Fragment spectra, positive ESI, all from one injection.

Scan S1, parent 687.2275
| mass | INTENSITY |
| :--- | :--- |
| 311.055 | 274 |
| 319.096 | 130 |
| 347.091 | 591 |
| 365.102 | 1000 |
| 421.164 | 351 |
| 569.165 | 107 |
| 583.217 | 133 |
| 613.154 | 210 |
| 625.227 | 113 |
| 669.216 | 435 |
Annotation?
Tentative composition C34H39O15+. (p = 0.68). Collision energy 27.5.
Peaks: 669.216 C34H37O14+ (H2O lost); 625.227 C33H37O12+ (CH2O3 lost); 613.154 C30H29O14+ (C4H10O lost); 583.217 C31H35O11+ (C3H4O4 lost); 569.165 C29H29O12+ (C5H10O3 lost); 421.164 C25H25O6+; 365.102 C21H17O6+; 347.091 C21H15O5+; 319.096 C20H15O4+; 311.055 C17H11O6+

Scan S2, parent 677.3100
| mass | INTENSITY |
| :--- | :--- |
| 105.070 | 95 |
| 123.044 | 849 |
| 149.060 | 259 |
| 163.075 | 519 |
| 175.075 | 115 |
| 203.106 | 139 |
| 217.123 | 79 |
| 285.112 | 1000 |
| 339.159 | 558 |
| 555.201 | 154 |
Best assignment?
Possibly a dimer of the ion at 339.159. Small ions: 123.044 C7H7O2+, 105.070 C8H9+. Tentative formulas, best first: C42H45O8+ (97% of fragment height). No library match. Collision energy 27.5.

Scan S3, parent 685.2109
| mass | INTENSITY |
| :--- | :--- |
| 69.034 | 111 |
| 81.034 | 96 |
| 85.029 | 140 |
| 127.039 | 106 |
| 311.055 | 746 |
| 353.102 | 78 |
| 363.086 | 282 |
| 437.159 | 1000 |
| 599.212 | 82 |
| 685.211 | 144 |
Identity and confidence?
Tentative composition C34H37O15+. (p = 0.58). Collision energy 27.5.
Peaks: 685.211 C34H37O15+ precursor; 599.212 C31H35O12+ (C3H2O3 lost); 437.159 C25H25O7+; 363.086 C21H15O6+; 353.102 C20H17O6+; 311.055 C17H11O6+; 127.039 C6H7O3+; 85.029 C4H5O2+; 81.034 C5H5O+; 69.034 C4H5O+

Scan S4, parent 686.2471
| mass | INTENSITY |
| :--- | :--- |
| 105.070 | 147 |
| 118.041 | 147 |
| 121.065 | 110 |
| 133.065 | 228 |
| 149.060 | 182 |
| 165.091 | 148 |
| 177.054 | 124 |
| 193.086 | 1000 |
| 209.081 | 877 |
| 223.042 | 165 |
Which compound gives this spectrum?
Small ions: 121.065 C8H9O+, 105.070 C8H9+. Tentative formulas, best first: C27H44NO19+ (100% of fragment height). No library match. Collision energy 27.5.

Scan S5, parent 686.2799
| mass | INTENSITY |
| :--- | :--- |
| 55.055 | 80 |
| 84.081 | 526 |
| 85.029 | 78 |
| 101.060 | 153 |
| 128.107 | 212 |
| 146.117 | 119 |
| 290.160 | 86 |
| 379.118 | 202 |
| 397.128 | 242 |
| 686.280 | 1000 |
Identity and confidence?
Small ions: 146.117 C7H16NO2+, 128.107 C7H14NO+, 101.060 C5H9O2+, 85.029 C4H5O2+, 84.081 C5H10N+. Possible markers: 84.081 (lysine or pipecolate immonium). Tentative formulas, best first: C35H44NO13+ (88% of fragment height). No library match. Collision energy 27.5.

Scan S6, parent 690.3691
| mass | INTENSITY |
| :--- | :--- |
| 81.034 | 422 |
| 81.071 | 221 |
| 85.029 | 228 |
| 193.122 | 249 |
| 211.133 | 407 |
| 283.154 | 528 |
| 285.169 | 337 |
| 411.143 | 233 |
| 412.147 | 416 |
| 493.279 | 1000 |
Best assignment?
Tentatively the lipid MGDG 24:5;O4 (C33H52O14, [M+NH4]+). (p = 0.51). Collision energy 27.5.
Peaks: 493.279 C27H41O8+ (C6H15NO6 lost); 285.169 C15H25O5+; 283.154 C15H23O5+; 211.133 C12H19O3+; 193.122 C12H17O2+; 85.029 C4H5O2+; 81.071 C6H9+; 81.034 C5H5O+

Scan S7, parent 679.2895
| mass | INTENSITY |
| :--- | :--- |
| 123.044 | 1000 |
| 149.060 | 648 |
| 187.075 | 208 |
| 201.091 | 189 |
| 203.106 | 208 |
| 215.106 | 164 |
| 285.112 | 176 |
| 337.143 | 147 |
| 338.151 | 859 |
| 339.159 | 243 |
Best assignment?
Tentative formulas, best first: C41H43O9+ (97% of fragment height). Top candidate: [M+H]+ of C41H42O9. Assuming C41H43O9+: peaks explained: 339.159 C21H23O4+, 337.143 C21H21O4+, 285.112 C17H17O4+, 215.106 C14H15O2+, 203.106 C13H15O2+, 201.091 C13H13O2+, 187.075 C12H11O2+, 149.060 C9H9O2+, 123.044 C7H7O2+. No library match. Collision energy 27.5.

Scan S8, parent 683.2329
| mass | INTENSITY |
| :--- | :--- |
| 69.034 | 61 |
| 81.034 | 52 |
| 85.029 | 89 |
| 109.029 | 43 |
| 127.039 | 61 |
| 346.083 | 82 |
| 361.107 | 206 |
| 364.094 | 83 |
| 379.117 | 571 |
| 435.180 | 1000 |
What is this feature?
Tentative formulas, best first: C35H39O14+ (96% of fragment height). Top candidate: [M+H]+ of C35H38O14. Assuming C35H39O14+: peaks explained: 435.180 C26H27O6+, 379.117 C22H19O6+, 361.107 C22H17O5+, 127.039 C6H7O3+, 109.029 C6H5O2+, 85.029 C4H5O2+, 81.034 C5H5O+, 69.034 C4H5O+. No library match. Collision energy 27.5.

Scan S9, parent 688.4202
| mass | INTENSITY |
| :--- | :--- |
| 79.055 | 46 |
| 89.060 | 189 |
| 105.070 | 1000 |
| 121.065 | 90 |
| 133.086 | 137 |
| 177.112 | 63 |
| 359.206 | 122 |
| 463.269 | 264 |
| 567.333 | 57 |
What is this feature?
Small ions: 133.086 C6H13O3+, 121.065 C8H9O+, 105.070 C8H9+, 89.060 C4H9O2+. Possible markers: 89.060 (polyethylene glycol unit). Formula: undetermined. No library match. Collision energy 27.5.

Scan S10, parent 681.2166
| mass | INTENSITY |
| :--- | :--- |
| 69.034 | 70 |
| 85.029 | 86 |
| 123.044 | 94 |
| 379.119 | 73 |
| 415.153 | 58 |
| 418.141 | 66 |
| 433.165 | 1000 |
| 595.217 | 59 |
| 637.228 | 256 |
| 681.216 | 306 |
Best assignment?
Precursor loses CO2 to 637.228. Tentative formulas, best first: C35H37O14+ (85% of fragment height). Top candidate: [M+H]+ of C35H36O14. Assuming C35H37O14+: assigned ions: 637.228 C34H37O12+, 595.217 C32H35O11+, 433.165 C26H25O6+, 415.153 C26H23O5+, 379.119 C22H19O6+, 123.044 C7H7O2+, 85.029 C4H5O2+, 69.034 C4H5O+. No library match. Collision energy 27.5.

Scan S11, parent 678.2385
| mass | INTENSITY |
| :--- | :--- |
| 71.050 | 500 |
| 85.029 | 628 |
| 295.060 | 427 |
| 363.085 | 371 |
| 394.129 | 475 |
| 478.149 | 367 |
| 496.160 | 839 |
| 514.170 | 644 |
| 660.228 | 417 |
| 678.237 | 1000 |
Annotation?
Precursor loses H2O to 660.228. Tentative formulas, best first: C32H40NO15+ (87% of fragment height). Top candidate: [M+H]+ of C32H39NO15. Assuming C32H40NO15+: fragment formulas: 660.228 C32H38NO14+, 514.170 C26H28NO10+, 496.160 C26H26NO9+, 394.129 C22H20NO6+, 363.085 C21H15O6+, 295.060 C17H11O5+, 85.029 C4H5O2+, 71.050 C4H7O+. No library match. Collision energy 27.5.

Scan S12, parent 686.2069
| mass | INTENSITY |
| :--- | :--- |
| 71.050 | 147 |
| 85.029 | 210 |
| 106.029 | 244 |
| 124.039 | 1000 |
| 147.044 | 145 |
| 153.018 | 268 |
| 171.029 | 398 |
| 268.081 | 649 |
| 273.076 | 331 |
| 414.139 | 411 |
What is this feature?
Tentative formulas, best first: C33H36NO15+ (93% of fragment height). Top candidate: [M+NH4]+ of C33H32O15. Assuming C33H36NO15+: peaks explained: 414.139 C18H24NO10+, 273.076 C15H13O5+, 268.081 C12H14NO6+, 171.029 C7H7O5+, 153.018 C7H5O4+, 147.044 C9H7O2+, 85.029 C4H5O2+, 71.050 C4H7O+. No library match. Collision energy 27.5.

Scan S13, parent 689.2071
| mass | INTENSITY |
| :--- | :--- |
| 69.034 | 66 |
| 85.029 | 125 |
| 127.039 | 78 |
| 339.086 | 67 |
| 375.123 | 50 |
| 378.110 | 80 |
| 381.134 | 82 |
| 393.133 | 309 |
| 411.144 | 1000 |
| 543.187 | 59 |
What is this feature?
Tentative composition C33H37O16+. (p = 0.71). Collision energy 27.5.
Peaks: 543.187 C28H31O11+ (C5H6O5 lost); 411.144 C23H23O7+; 393.133 C23H21O6+; 381.134 C22H21O6+; 375.123 C23H19O5+; 339.086 C19H15O6+; 127.039 C6H7O3+; 85.029 C4H5O2+; 69.034 C4H5O+

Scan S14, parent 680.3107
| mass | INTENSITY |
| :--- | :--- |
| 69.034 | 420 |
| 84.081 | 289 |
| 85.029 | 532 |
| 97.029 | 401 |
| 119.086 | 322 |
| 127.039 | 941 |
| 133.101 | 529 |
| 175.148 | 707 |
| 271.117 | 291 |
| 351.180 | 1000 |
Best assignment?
Small ions: 133.101 C10H13+, 127.039 C6H7O3+, 119.086 C9H11+, 97.029 C5H5O2+, 85.029 C4H5O2+, 84.081 C5H10N+. Possible markers: 84.081 (lysine or pipecolate immonium). Tentative formulas, best first: C30H50NO16+ (91% of fragment height). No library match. Collision energy 27.5.

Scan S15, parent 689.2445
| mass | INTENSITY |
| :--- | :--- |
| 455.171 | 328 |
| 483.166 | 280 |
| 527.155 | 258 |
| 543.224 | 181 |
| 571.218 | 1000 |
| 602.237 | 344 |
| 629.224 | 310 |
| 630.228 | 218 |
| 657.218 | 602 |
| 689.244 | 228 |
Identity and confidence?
Precursor loses CH4O to 657.218, C2H4O2 to 629.224. Formula: undetermined. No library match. Collision energy 27.5.

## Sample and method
Species named by the depositors: Ormosia hosiei
Mass spectrometer: Q Exactive
Dataset: Reference metabolome of Ormosia hosiei, several tissues, redundant spectra removed
